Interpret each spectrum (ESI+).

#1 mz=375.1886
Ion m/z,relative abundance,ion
70.0658,46,C4H8N+
72.0815,41,C4H10N+
84.0450,35,C4H6NO+
84.0814,96,C5H10N+
86.0969,93,C5H12N+
101.0717,12,C4H9N2O+
102.0554,17,C4H8NO2+
110.0720,15,C5H8N3+
116.0714,14,C5H10NO2+
118.0868,19,C5H12NO2+
129.0663,23,C5H9N2O2+
129.1023,100,C6H13N2O+
130.0510,20,C5H8NO3+
130.0868,41,C6H12NO2+
133.0612,16,C4H9N2O3+
134.0453,21,C4H8NO4+
143.1189,13,C7H15N2O+
147.0770,30,C5H11N2O3+
147.1132,21,C6H15N2O2+
155.1183,14,C8H15N2O+
175.1198,14,C6H15N4O2+
183.1134,24,C9H15N2O2+ (C6H12N2O5 lost)
196.1454,24,C10H18N3O+ (C5H9NO6 lost)
197.1296,25,C10H17N2O2+ (C5H10N2O5 lost)
200.1400,46,C9H18N3O2+ (C6H9NO5 lost)
201.1231,34,C9H17N2O3+ (C6H10N2O4 lost)
212.1031,12,C9H14N3O3+ (C6H13NO4 lost)
357.1769,22,C15H25N4O6+ (H2O lost)
Annotation?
Tentatively Asp-Leu-Gln, CC(C)CC(NC(=O)C(N)CC(=O)O)C(=O)NC(CCC(N)=O)C(=O)O or a related isomer (C15H26N4O7, [M+H]+). Estimated probability 0.51. RT = 29 s

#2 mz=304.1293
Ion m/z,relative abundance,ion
56.0504,5,C3H6N+
70.0658,22,C4H8N+
72.0815,14,C4H10N+
84.0451,6,C4H6NO+
84.0813,34,C5H10N+
86.0970,67,C5H12N+
102.0555,4,C4H8NO2+
107.0495,77,C7H7O+ (C8H11N3O3 lost)
110.0716,56,C5H8N3+ (C10H10O4 lost)
116.0710,6,C5H10NO2+ (C10H8N2O2 lost)
120.0661,4,C4H10NO3+ (C11H8N2O lost)
129.1028,10,C6H13N2O+ (C9H5NO3 lost)
130.0867,6,C6H12NO2+ (C9H6N2O2 lost)
143.1181,19,
152.0819,39,C7H10N3O+ (C8H8O3 lost)
156.0766,25,C6H10N3O2+ (C9H8O2 lost)
157.1335,50,
159.0768,5,C6H11N2O3+ (C9H7NO lost)
171.1138,4,
174.1610,7,
175.0862,4,
175.1201,5,
180.0770,17,C8H10N3O2+ (C7H8O2 lost)
185.1294,8,
187.1444,6,
198.0874,100,C8H12N3O3+ (C7H6O lost)
286.1783,5,
304.1292,31,C15H18N3O4+ precursor
Best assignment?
C15H18N3O4+; most likely C15H17N3O4 as [M+H]+. No structure assigned. This scan alone may not settle the call. Estimated probability 0.77. RT = 29 s

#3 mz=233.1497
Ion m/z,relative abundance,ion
56.0503,9,C3H6N+ (C7H15NO4 lost)
58.0659,4,
72.0814,2,
74.0607,100,C3H8NO+ (C7H13NO3 lost)
84.0451,3,
84.0814,3,
86.0970,36,C5H12N+ (C5H9NO4 lost)
101.0714,6,C4H9N2O+ (C6H12O3 lost)
132.1020,35,C6H14NO2+ (C4H7NO2 lost)
142.1227,2,
143.1180,2,
169.1337,2,
187.0870,2,
187.1442,26,C9H19N2O2+ (CH2O2 lost)
215.1391,7,C10H19N2O3+ (H2O lost)
233.1493,15,C10H21N2O4+ precursor
Identity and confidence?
C10H21N2O4+; most likely C10H20N2O4 as [M+H]+. No structure assigned. Class: Carboxylic acids and derivatives. Estimated probability 0.99. RT = 31 s.
Possible structures for C10H20N2O4 [M+H]+ (probability): Threonylleucine, CC(C)CC(NC(=O)C(N)C(C)O)C(=O)O (30%) | Thr-Ile, CCC(C)C(NC(=O)C(N)C(C)O)C(=O)O (10%) | other (60%)

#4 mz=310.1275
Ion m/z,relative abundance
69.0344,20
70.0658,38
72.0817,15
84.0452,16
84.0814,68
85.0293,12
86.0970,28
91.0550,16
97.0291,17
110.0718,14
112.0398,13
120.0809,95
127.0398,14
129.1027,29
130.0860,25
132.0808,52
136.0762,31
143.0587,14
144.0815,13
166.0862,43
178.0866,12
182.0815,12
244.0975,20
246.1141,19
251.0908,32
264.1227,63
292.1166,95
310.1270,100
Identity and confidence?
Neutral losses: H2O to 292.1166, CH2O2 to 264.1227, C5H8O4 to 178.0866. Small ions: 144.0815 C10H10N+, 136.0762 C8H10NO+, 132.0808 C9H10N+, 129.1027 C6H13N2O+, 127.0398 C6H7O3+, 120.0809 C8H10N+, 112.0398 C5H6NO2+, 97.0291 C5H5O2+, 91.0550 C7H7+, 86.0970 C5H12N+, 85.0293 C4H5O2+, 84.0814 C5H10N+, 84.0452 C4H6NO+, 70.0658 C4H8N+. No formula scored well. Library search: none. RT = 31 s

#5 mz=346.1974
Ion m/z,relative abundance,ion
55.0549,3,
69.0704,4,
70.0658,20,C4H8N+
72.0815,61,C4H10N+
84.0451,5,C4H6NO+
84.0813,26,C5H10N+
86.0970,100,C5H12N+
96.0294,4,
102.0552,5,C4H8NO2+
110.0716,6,C5H8N3+
116.0713,8,C5H10NO2+
120.0809,5,C8H10N+
128.0711,4,
129.1024,12,C6H13N2O+
130.0869,7,C6H12NO2+
141.9724,3,
147.1130,4,
156.0768,6,C6H10N3O2+ (C9H18O4 lost)
185.1648,79,C10H21N2O+ (C5H7NO5 lost)
213.1592,24,C11H21N2O2+ (C4H7NO4 lost)
233.1127,6,C9H17N2O5+ (C6H11NO lost)
247.1304,6,C10H19N2O5+ (C5H9NO lost)
263.3256,4,
Which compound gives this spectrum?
Tentatively Leu-Val-Asp, CC(C)CC(N)C(=O)NC(C(=O)NC(CC(=O)O)C(=O)O)C(C)C or a related isomer (C15H27N3O6, [M+H]+). Class: Polypeptides. Estimated probability 0.51. RT = 32 s

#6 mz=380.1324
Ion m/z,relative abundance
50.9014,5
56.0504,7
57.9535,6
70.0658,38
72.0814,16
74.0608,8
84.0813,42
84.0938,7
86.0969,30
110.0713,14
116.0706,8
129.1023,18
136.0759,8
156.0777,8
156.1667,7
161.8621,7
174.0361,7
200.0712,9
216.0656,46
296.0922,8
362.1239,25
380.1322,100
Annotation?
Neutral losses: H2O to 362.1239. Small ions: 136.0759 C8H10NO+, 129.1023 C6H13N2O+, 116.0706 C5H10NO2+, 110.0713 C5H8N3+, 86.0969 C5H12N+, 84.0813 C5H10N+, 74.0608 C3H8NO+, 72.0814 C4H10N+, 70.0658 C4H8N+. Formula candidates: C12H23N5O7P+, score 0.14. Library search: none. RT = 32 s

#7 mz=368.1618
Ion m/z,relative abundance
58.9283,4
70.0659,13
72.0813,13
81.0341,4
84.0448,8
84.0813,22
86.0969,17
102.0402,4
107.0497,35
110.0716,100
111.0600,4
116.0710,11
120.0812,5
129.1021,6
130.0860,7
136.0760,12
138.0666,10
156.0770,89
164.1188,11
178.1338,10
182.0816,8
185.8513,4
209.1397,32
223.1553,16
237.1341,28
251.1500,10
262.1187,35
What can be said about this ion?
Small ions: 156.0770 C6H10N3O2+, 138.0666 C6H8N3O+, 136.0760 C8H10NO+, 120.0812 C8H10N+, 116.0710 C5H10NO2+, 110.0716 C5H8N3+, 107.0497 C7H7O+, 86.0969 C5H12N+, 84.0813 C5H10N+, 84.0448 C4H6NO+, 72.0813 C4H10N+, 70.0659 C4H8N+. No formula scored well. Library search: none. RT = 33 s

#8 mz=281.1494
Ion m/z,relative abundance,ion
70.0658,2,
72.0815,31,C4H10N+
84.0813,6,C5H10N+ (C9H11NO4 lost)
86.0968,3,
91.0546,4,
116.0708,2,
118.0863,2,
119.0493,5,C8H7O+ (C6H14N2O3 lost)
120.0811,4,C8H10N+ (C6H11NO4 lost)
121.0648,2,
123.0794,2,
136.0757,100,C8H10NO+ (C6H11NO3 lost)
182.0817,5,C9H12NO3+ (C5H9NO lost)
235.1442,3,
263.1092,2,
281.1500,15,C14H21N2O4+ precursor
What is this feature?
Tentatively Val-Tyr, CC(C)C(N)C(=O)NC(Cc1ccc(O)cc1)C(=O)O or a related isomer (C14H20N2O4, [M+H]+). Class: Carboxylic acids and derivatives. Estimated probability 0.68. RT = 33 s.
Possible structures for C14H20N2O4 [M+H]+ (probability): Val-Tyr, CC(C)C(N)C(=O)NC(Cc1ccc(O)cc1)C(=O)O (22%) | Tyrosyl-Valine, CC(C)C(NC(=O)C(N)Cc1ccc(O)cc1)C(=O)O (5%) | other (73%)

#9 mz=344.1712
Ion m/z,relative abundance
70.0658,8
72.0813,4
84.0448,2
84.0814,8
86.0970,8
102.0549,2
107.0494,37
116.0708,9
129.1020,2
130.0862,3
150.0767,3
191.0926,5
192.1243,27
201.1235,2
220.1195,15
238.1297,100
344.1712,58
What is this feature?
Small ions: 116.0708 C5H10NO2+, 107.0494 C7H7O+, 86.0970 C5H12N+, 84.0814 C5H10N+, 70.0658 C4H8N+. Formula candidates: C16H26NO7+, score 0.10. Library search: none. RT = 34 s

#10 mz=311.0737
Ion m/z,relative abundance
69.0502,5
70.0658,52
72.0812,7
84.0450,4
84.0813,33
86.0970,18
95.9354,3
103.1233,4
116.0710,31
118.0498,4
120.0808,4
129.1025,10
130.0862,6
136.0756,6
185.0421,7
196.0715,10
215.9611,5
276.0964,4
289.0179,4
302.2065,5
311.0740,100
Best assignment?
Small ions: 129.1025 C6H13N2O+, 120.0808 C8H10N+, 118.0498 C4H8NO3+, 116.0710 C5H10NO2+, 103.1233 C5H15N2+, 86.0970 C5H12N+, 84.0813 C5H10N+, 84.0450 C4H6NO+, 72.0812 C4H10N+, 70.0658 C4H8N+. No formula scored well. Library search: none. RT = 35 s

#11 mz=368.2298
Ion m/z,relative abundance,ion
51.0366,5,
60.0450,6,C2H6NO+
70.0659,10,C4H8N+
74.0607,6,C3H8NO+
84.0813,20,C5H10N+
86.0971,12,C5H12N+
87.0560,8,C3H7N2O+
105.1337,5,
107.0495,8,C7H7O+
110.0716,100,C5H8N3+
116.0708,9,C5H10NO2+
120.0811,30,C8H10N+
136.0755,11,C8H10NO+
138.0661,9,C6H8N3O+
156.0766,38,C6H10N3O2+
164.1185,7,C9H14N3+
172.8254,6,
177.8242,7,
207.1133,41,C11H15N2O2+ (C6H15N3O2 lost)
209.1402,25,C10H17N4O+ (C7H13NO3 lost)
223.1551,20,C11H19N4O+ (C6H11NO3 lost)
237.1354,18,C11H17N4O2+ (C6H13NO2 lost)
246.8292,7,
251.1509,29,C12H19N4O2+ (C5H11NO2 lost)
262.1178,11,
368.2293,12,C17H30N5O4+ precursor
Annotation?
C17H30N5O4+; most likely C17H29N5O4 as [M+H]+. No structure assigned. Estimated probability 0.91. RT = 36 s.
Possible structures for C17H29N5O4 [M+H]+ (probability): CCC(C)C(NC(=O)C(NC(=O)C(N)Cc1cnc[nH]1)C(C)C)C(=O)O (17%) | CC(C)CC(NC(=O)C(NC(=O)C(N)Cc1cnc[nH]1)C(C)C)C(=O)O (6%) | other (77%)

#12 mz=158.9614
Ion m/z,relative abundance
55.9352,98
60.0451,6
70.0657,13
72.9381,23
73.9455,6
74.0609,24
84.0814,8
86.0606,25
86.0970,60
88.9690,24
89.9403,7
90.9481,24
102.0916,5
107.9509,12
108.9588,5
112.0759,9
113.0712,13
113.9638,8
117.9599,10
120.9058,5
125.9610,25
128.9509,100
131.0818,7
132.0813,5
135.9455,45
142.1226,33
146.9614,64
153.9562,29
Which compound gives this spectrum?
Reads as inorganic or metal-containing ion. Estimated probability 0.80. RT = 38 s

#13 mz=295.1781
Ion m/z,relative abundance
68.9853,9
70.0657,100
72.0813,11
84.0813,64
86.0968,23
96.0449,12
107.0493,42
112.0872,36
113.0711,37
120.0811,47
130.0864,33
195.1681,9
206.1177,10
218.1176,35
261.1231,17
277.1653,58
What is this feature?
Small ions: 130.0864 C6H12NO2+, 120.0811 C8H10N+, 113.0711 C5H9N2O+, 112.0872 C5H10N3+, 107.0493 C7H7O+, 96.0449 C5H6NO+, 86.0968 C5H12N+, 84.0813 C5H10N+, 72.0813 C4H10N+, 70.0657 C4H8N+. No formula scored well. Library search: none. RT = 38 s

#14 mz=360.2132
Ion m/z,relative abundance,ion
51.0463,5,
70.0658,16,C4H8N+
72.0815,61,C4H10N+
84.0813,28,C5H10N+
86.0970,100,C5H12N+
93.9120,6,
129.1019,12,C6H13N2O+
147.1143,8,
148.0601,21,C5H10NO4+
185.1647,88,C10H21N2O+ (C6H9NO5 lost)
213.1593,40,C11H21N2O2+ (C5H9NO4 lost)
261.1449,11,C11H21N2O5+ (C5H9NO lost)
309.2762,14,
309.3105,7,
Best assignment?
Tentatively Leu-Val-Glu, CC(C)CC(N)C(=O)NC(C(=O)NC(CCC(=O)O)C(=O)O)C(C)C or a related isomer (C16H29N3O6, [M+H]+). Class: Polypeptides. Estimated probability 0.51. RT = 39 s.
Possible structures for C16H29N3O6 [M+H]+ (probability): Val-Ile-Glu, CCC(C)C(NC(=O)C(N)C(C)C)C(=O)NC(CCC(=O)O)C(=O)O (6%) | Leu-Val-Glu, CC(C)CC(N)C(=O)NC(C(=O)NC(CCC(=O)O)C(=O)O)C(C)C (4%) | Ile-Val-Glu, CCC(C)C(N)C(=O)NC(C(=O)NC(CCC(=O)O)C(=O)O)C(C)C (4%) | other (86%)

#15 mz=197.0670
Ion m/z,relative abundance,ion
57.0705,1,
60.9386,1,
68.0502,1,
84.0812,9,
95.0608,17,C5H7N2+ (C2H2N2O3 lost)
96.0640,3,
112.0509,1,
112.0872,9,
113.0908,2,
130.0864,3,
130.8297,1,
134.0607,1,
134.0965,26,
136.0756,6,
140.0454,37,C5H6N3O2+ (C2H3NO lost)
151.0864,2,
153.1020,2,
154.0858,1,
158.0560,7,C5H8N3O3+ (C2HN lost)
178.1345,2,
179.0815,3,
180.0644,1,
182.0432,2,
197.0669,100,C7H9N4O3+ precursor
Identity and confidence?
[M+H]+ of C7H8N4O3; best candidate, uncertain: 1,7-dimethyluric acid, Cn1c(=O)[nH]c2[nH]c(=O)n(C)c2c1=O. Class: Imidazopyrimidines. Estimated probability 0.56. RT = 48 s.
Possible structures for C7H8N4O3 [M+H]+ (probability): 1,7-dimethyluric acid, Cn1c(=O)[nH]c2[nH]c(=O)n(C)c2c1=O (56%) | 1,9-dimethyluric acid, Cn1c(=O)[nH]c2c([nH]c(=O)n2C)c1=O (4%) | 1,3-dimethyluric acid, Cn1c(=O)c2[nH]c(=O)[nH]c2n(C)c1=O (3%) | other (37%)

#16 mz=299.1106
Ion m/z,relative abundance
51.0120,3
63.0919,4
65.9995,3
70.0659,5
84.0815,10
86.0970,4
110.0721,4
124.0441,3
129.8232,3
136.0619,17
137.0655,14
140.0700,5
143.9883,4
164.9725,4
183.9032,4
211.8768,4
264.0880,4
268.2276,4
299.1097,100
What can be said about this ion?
Small ions: 136.0619 C5H6N5+, 86.0970 C5H12N+, 84.0815 C5H10N+, 70.0659 C4H8N+. No formula scored well. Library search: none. RT = 50 s

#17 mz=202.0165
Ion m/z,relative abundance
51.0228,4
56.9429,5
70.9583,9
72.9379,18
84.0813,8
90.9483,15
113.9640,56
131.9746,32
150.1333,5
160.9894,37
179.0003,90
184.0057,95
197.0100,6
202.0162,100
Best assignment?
Reads as iron adduct ion (FeC6H12NO3+). Estimated probability 0.88. RT = 60 s

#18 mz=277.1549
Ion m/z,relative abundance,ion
52.9504,2,
77.9702,2,
84.0452,5,C4H6NO+ (C11H15NO2 lost)
84.0815,4,
85.1197,2,
86.0972,3,
87.0449,3,
120.0809,13,C8H10N+ (C7H11NO3 lost)
132.0448,12,C8H6NO+ (C7H15NO2 lost)
146.0604,15,C9H8NO+ (C6H13NO2 lost)
166.0869,7,C9H12NO2+ (C6H9NO lost)
186.0924,5,C12H12NO+ (C3H9NO2 lost)
187.1522,3,
190.0863,39,C11H12NO2+ (C4H9NO lost)
218.0811,100,C12H12NO3+ (C3H9N lost)
221.7687,2,
256.7367,3,
277.1546,57,C15H21N2O3+ precursor
Annotation?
Tentative composition C15H21N2O3+. This scan alone may not settle the call. Estimated probability 0.64. RT = 65 s

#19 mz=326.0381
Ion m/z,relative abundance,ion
70.0659,12,C4H8N+
84.0813,8,
107.0495,7,C7H7O+
129.1025,6,
220.1192,28,
232.0288,15,C9H6N5OS+ (C2H6O2S lost)
233.0362,40,C9H7N5OS+•
246.0442,19,C10H8N5OS+ (CH4O2S lost)
260.0231,17,C10H6N5O2S+ (CH6OS lost)
261.0304,33,
279.0248,11,C10H9N5OS2+•
279.9969,12,C9H6N5O2S2+ (C2H6O lost)
295.0183,8,C10H9N5O2S2+•
308.0281,69,C11H10N5O2S2+ (H2O lost)
309.1904,13,
326.0376,100,C11H12N5O3S2+ precursor
Which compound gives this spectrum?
Likely Urothion, CSc1c(C(O)CO)sc2nc3nc(N)[nH]c(=O)c3nc12 (C11H11N5O3S2, [M+H]+). Class: Pteridines and derivatives. Estimated probability 0.74. RT = 73 s.
Possible structures for C11H11N5O3S2 [M+H]+ (probability): Urothion, CSc1c(C(O)CO)sc2nc3nc(N)[nH]c(=O)c3nc12 (74%) | other (26%)

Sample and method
Organism or sample type: Homo sapiens
Instrument: Q Exactive
Sample metadata: extract: methanol-water (1:1); clinical group: rheumatoid arthritis; method: C18 reverse phase, ESI positive, Q Exactive; material: feces; treatment: anti-inflammatory diet; time: visit T2
Study: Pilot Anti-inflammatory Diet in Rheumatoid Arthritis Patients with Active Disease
